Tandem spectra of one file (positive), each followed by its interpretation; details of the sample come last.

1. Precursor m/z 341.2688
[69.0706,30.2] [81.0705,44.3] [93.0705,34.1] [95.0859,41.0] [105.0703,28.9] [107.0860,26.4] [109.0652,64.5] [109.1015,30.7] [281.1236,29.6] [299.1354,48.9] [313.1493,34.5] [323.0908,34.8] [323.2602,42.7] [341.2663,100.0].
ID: Precursor loses H2O to 323.2602. By mass alone: 109.1015 C8H13+, 109.0652 C7H9O+, 107.0860 C8H11+, 105.0703 C8H9+, 95.0859 C7H11+, 93.0705 C7H9+, 81.0705 C6H9+, 69.0706 C5H9+. The spectrum may be mixed. It comes off at 382 s. Collision energy 40.

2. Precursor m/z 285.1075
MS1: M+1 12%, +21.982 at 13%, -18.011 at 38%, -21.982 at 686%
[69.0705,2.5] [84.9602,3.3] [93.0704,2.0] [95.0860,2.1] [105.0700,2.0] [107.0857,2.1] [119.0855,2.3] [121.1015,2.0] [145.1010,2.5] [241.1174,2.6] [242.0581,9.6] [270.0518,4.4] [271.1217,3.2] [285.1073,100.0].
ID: Precursor loses CO2 to 241.1174. By mass alone: 145.1010 C11H13+, 119.0855 C9H11+, 107.0857 C8H11+, 105.0700 C8H9+, 95.0860 C7H11+, 93.0704 C7H9+, 69.0705 C5H9+. It comes off at 388 s. Collision energy 40.

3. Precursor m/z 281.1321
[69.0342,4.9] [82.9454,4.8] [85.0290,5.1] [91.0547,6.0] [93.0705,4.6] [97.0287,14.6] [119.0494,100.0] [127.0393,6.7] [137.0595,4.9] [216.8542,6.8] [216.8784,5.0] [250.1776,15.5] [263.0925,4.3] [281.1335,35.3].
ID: By mass alone: 97.0287 C5H5O2+, 91.0547 C7H7+, 85.0290 C4H5O2+. Ranked ion formulas (unconfirmed): C14H21N2O2S+ 0.22. The spectrum may be mixed. It comes off at 388 s. Collision energy 40.

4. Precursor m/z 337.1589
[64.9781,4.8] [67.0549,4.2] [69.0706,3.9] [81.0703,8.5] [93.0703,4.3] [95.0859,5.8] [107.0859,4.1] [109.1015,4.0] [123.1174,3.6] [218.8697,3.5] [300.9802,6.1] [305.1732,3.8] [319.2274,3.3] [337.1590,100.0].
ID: By mass alone: 123.1174 C9H15+, 109.1015 C8H13+, 107.0859 C8H11+, 95.0859 C7H11+, 93.0703 C7H9+, 81.0703 C6H9+, 69.0706 C5H9+, 67.0549 C5H7+. The spectrum may be mixed. It comes off at 388 s. Collision energy 40.

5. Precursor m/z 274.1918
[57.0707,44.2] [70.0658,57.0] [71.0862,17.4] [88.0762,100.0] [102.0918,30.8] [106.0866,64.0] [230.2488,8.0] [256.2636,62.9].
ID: By mass alone: 102.0918 C5H12NO+, 88.0762 C4H10NO+, 71.0862 C5H11+, 70.0658 C4H8N+, 57.0707 C4H9+. The spectrum may be mixed. It comes off at 398 s. Collision energy 40.

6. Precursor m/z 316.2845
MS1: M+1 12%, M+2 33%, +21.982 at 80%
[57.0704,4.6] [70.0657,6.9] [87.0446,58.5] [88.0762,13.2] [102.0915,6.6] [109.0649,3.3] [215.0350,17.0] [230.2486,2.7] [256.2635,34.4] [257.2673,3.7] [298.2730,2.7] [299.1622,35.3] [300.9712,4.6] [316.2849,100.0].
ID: Tentatively 2-[dodecyl(2-hydroxyethyl)amino]ethyl acetate, CCCCCCCCCCCCN(CCO)CCOC(C)=O or a related isomer (C18H37NO3, [M+H]+). It comes off at 401 s. Collision energy 40.
Possible structures for C18H37NO3 [M+H]+ (probability): 2-[dodecyl(2-hydroxyethyl)amino]ethyl acetate, CCCCCCCCCCCCN(CCO)CCOC(C)=O (54%); other (46%)
Assigned peaks: m/z 316.2849 precursor; m/z 256.2635 C16H34NO+; m/z 230.2486 C14H32NO+; m/z 109.0649 C7H9O+; m/z 102.0915 C5H12NO+; m/z 88.0762 C4H10NO+; m/z 87.0446 C4H7O2+; m/z 70.0657 C4H8N+; m/z 57.0704 C4H9+

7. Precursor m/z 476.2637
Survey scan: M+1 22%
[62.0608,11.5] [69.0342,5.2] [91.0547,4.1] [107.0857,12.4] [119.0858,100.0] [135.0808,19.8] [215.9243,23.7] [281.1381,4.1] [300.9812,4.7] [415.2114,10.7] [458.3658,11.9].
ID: Ranked ion formulas (unconfirmed): C26H38NO7+ 0.55. Under C26H38NO7+: peaks explained: 415.2114 C24H31O6+, 281.1381 C15H21O5+, 135.0808 C9H11O+, 119.0858 C9H11+, 107.0857 C8H11+, 91.0547 C7H7+, 69.0342 C4H5O+. It comes off at 405 s. Collision energy 40.

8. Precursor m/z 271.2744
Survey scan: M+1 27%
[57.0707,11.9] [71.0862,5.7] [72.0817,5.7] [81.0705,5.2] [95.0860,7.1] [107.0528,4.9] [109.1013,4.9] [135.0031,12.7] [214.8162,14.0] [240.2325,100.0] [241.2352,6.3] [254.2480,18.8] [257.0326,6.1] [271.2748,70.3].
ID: Tentatively N-[3-(methylamino)propyl]dodecanamide, CCCCCCCCCCCC(=O)NCCCNC or a related isomer (C16H34N2O, [M+H]+). It comes off at 405 s. Collision energy 40.
Possible structures for C16H34N2O [M+H]+ (probability): N-[3-(methylamino)propyl]dodecanamide, CCCCCCCCCCCC(=O)NCCCNC (59%); other (41%)
Assigned peaks: m/z 271.2748 precursor; m/z 254.2480 C16H32NO+; m/z 240.2325 C15H30NO+; m/z 109.1013 C8H13+; m/z 95.0860 C7H11+; m/z 81.0705 C6H9+; m/z 72.0817 C4H10N+; m/z 71.0862 C5H11+; m/z 57.0707 C4H9+

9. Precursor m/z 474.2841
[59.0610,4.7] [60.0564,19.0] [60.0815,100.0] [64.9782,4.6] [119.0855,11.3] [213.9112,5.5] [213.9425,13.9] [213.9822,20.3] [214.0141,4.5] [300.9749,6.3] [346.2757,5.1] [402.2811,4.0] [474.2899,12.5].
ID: By mass alone: 119.0855 C9H11+, 60.0815 C3H10N+. It comes off at 405 s. Collision energy 40.

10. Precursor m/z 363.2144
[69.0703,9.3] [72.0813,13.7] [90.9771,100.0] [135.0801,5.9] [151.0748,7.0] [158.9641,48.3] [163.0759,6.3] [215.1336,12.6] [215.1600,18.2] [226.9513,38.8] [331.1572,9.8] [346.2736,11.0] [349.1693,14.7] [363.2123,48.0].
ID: Ion formula C19H32NaO5+; adduct and structure open. This ion alone may not settle the call. The spectrum may be mixed. It comes off at 413 s. Collision energy 40.

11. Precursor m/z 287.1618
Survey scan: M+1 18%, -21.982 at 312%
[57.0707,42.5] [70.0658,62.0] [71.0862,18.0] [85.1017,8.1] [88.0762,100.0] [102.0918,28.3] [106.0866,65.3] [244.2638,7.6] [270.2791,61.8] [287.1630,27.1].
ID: By mass alone: 106.0866 C4H12NO2+, 102.0918 C5H12NO+, 88.0762 C4H10NO+, 85.1017 C6H13+, 71.0862 C5H11+, 70.0658 C4H8N+, 57.0707 C4H9+. It comes off at 414 s. Collision energy 40.

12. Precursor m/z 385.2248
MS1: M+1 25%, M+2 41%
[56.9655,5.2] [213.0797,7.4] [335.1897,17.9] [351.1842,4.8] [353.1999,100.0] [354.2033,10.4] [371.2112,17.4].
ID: Precursor loses CH4O to 353.1999. Ranked ion formulas (unconfirmed): C20H34ClN2O3+ 0.32. It comes off at 414 s. Collision energy 40.

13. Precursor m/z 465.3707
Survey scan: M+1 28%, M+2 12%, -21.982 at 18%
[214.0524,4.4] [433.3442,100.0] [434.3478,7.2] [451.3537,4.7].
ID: Ranked ion formulas (unconfirmed): C25H54O5P+ 0.22; C27H49N2O4+ 0.17. It comes off at 422 s. Collision energy 40.

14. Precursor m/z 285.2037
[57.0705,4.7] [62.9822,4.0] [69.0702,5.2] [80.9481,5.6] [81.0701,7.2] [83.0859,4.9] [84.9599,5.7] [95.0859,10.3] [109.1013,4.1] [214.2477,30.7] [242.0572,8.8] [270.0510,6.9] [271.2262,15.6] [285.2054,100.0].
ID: By mass alone: 83.0859 C6H11+, 81.0701 C6H9+, 69.0702 C5H9+, 57.0705 C4H9+. The spectrum may be mixed. It comes off at 424 s. Collision energy 40.

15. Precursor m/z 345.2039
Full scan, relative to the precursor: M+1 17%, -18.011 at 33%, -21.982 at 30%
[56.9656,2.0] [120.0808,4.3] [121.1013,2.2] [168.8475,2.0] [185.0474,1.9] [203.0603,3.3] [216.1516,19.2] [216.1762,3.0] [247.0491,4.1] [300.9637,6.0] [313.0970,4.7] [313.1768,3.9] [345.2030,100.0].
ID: By mass alone: 121.1013 C9H13+, 120.0808 C8H10N+. It comes off at 424 s. Collision energy 40.

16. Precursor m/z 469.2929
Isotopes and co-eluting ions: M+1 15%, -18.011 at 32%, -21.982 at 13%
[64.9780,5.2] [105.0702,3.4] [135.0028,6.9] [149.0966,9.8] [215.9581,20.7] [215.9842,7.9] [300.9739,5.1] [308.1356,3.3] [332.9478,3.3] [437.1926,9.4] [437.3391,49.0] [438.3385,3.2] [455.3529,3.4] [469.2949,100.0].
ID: By mass alone: 149.0966 C10H13O+, 105.0702 C8H9+. It comes off at 425 s. Collision energy 40.

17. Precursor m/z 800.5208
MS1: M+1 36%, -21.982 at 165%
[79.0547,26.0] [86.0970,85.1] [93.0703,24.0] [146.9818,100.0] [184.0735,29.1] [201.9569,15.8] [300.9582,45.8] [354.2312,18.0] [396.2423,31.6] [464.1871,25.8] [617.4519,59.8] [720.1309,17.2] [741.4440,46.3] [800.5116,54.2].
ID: By mass alone: 93.0703 C7H9+, 86.0970 C5H12N+, 79.0547 C6H7+. It comes off at 427 s. Collision energy 40.

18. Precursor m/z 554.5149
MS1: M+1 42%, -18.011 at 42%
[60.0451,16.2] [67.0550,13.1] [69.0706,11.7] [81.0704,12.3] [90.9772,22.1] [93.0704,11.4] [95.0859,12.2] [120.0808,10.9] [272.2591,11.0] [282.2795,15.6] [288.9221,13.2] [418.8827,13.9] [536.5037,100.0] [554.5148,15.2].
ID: Probably Cer 34:1;O3, C34H67NO4, as [M+H]+. It comes off at 428 s. Collision energy 40.
Assigned peaks: m/z 554.5148 precursor; m/z 536.5037 C34H66NO3+; m/z 282.2795 C18H36NO+; m/z 272.2591 C16H34NO2+; m/z 120.0808 C8H10N+; m/z 95.0859 C7H11+; m/z 93.0704 C7H9+; m/z 81.0704 C6H9+; m/z 69.0706 C5H9+; m/z 67.0550 C5H7+; m/z 60.0451 C2H6NO+

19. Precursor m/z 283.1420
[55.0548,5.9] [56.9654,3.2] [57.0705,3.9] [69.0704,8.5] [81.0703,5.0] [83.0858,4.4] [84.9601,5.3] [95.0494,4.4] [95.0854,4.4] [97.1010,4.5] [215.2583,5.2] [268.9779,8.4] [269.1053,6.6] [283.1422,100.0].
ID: Tentative composition C15H20N2NaO2+. This ion alone may not settle the call. The spectrum may be mixed. It comes off at 428 s. Collision energy 40.

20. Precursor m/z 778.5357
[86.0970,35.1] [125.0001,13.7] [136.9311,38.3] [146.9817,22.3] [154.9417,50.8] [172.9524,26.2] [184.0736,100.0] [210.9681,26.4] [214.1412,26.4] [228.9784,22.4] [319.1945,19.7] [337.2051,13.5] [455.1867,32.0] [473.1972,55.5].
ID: Ion formula C44H77NO8P+; adduct and structure open. A better scan would help confirm this. The spectrum may be mixed. It comes off at 435 s. Collision energy 40.

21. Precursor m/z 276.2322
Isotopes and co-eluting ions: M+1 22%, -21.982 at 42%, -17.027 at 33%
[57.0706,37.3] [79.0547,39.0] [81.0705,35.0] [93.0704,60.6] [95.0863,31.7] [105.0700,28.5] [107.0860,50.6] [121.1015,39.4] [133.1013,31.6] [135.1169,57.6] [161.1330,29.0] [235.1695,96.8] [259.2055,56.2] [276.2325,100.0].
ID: Ion formula C18H30NO+; adduct and structure open. It comes off at 436 s. Collision energy 40.
Assigned peaks: m/z 276.2325 precursor; m/z 259.2055 C18H27O+; m/z 161.1330 C12H17+; m/z 135.1169 C10H15+; m/z 133.1013 C10H13+; m/z 121.1015 C9H13+; m/z 107.0860 C8H11+; m/z 105.0700 C8H9+; m/z 95.0863 C7H11+; m/z 93.0704 C7H9+; m/z 81.0705 C6H9+; m/z 79.0547 C6H7+; m/z 57.0706 C4H9+

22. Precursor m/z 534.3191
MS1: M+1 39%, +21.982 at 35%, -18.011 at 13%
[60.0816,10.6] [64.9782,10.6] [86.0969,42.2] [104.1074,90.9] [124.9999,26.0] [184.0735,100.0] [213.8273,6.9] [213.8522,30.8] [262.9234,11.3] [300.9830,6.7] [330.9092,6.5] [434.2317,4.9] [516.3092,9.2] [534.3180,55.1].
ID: A weak lead: PC 18:2, C26H48NO8P, [M+H]+. It comes off at 436 s. Collision energy 40.
Assigned peaks: m/z 534.3180 precursor; m/z 516.3092 C26H47NO7P+; m/z 434.2317 C20H37NO7P+; m/z 184.0735 C5H15NO4P+; m/z 124.9999 C2H6O4P+; m/z 104.1074 C5H14NO+; m/z 86.0969 C5H12N+; m/z 60.0816 C3H10N+

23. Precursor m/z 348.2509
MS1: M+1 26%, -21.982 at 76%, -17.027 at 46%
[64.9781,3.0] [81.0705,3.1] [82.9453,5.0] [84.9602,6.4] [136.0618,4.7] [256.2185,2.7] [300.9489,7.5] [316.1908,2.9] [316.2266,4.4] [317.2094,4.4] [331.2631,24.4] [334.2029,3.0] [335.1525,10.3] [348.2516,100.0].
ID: Ion formula C19H35NNaO3+; adduct and structure open. This ion alone may not settle the call. It comes off at 438 s. Collision energy 40.

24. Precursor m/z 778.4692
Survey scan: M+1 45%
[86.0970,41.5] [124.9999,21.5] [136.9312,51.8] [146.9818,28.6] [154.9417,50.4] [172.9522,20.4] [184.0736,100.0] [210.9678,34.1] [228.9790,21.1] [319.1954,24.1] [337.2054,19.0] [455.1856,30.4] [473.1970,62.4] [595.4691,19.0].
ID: By mass alone: 86.0970 C5H12N+. It comes off at 439 s. Collision energy 40.

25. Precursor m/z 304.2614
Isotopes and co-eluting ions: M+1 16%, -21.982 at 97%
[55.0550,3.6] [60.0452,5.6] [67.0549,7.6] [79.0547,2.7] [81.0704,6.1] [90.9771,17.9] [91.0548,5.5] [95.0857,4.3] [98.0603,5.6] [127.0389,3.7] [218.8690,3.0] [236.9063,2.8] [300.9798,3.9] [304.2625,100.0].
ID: Ion formula C18H35NNaO+; adduct and structure open. Likely class: Fatty Acyls. This ion alone may not settle the call. It comes off at 443 s. Collision energy 40.
Assigned peaks: m/z 304.2625 precursor; m/z 98.0603 C5H8NO+; m/z 95.0857 C7H11+; m/z 91.0548 C7H7+; m/z 81.0704 C6H9+; m/z 79.0547 C6H7+; m/z 67.0549 C5H7+; m/z 60.0452 C2H6NO+; m/z 55.0550 C4H7+

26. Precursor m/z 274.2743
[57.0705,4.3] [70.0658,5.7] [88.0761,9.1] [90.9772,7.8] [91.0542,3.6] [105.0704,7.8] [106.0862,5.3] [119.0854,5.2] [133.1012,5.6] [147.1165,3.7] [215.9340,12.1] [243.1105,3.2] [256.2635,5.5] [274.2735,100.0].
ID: Ion formula C16H36NO2+; adduct and structure open. The spectrum may be mixed. It comes off at 445 s. Collision energy 40.

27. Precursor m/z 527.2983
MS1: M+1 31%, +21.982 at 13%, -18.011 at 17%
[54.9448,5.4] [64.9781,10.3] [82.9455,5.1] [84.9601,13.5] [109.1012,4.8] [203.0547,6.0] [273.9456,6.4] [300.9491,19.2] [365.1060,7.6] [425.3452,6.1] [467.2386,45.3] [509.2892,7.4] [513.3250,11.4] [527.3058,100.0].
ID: Precursor loses H2O to 509.2892. By mass alone: 109.1012 C8H13+. It comes off at 446 s. Collision energy 40.

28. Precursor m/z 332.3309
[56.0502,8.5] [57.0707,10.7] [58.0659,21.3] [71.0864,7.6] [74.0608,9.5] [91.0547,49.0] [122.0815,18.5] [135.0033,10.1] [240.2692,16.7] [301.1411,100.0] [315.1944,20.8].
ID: By mass alone: 122.0815 C4H12NO3+, 91.0547 C7H7+, 74.0608 C3H8NO+, 71.0864 C5H11+, 58.0659 C3H8N+, 57.0707 C4H9+, 56.0502 C3H6N+. The spectrum may be mixed. It comes off at 447 s. Collision energy 40.

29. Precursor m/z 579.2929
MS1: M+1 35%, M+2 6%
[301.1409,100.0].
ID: Tentative composition C32H44NaO8+. A better scan would help confirm this. It comes off at 448 s. Collision energy 40.
Assigned peaks: m/z 301.1409 C16H22NaO4+

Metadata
Organism: Triticum aestivum
MS platform: Thermo Q Exactive HF-X Orbitrap
Material: grain
Extract: 80% methanol
Strain: Zhengmai 7698
Method: positive polarity, C18
Run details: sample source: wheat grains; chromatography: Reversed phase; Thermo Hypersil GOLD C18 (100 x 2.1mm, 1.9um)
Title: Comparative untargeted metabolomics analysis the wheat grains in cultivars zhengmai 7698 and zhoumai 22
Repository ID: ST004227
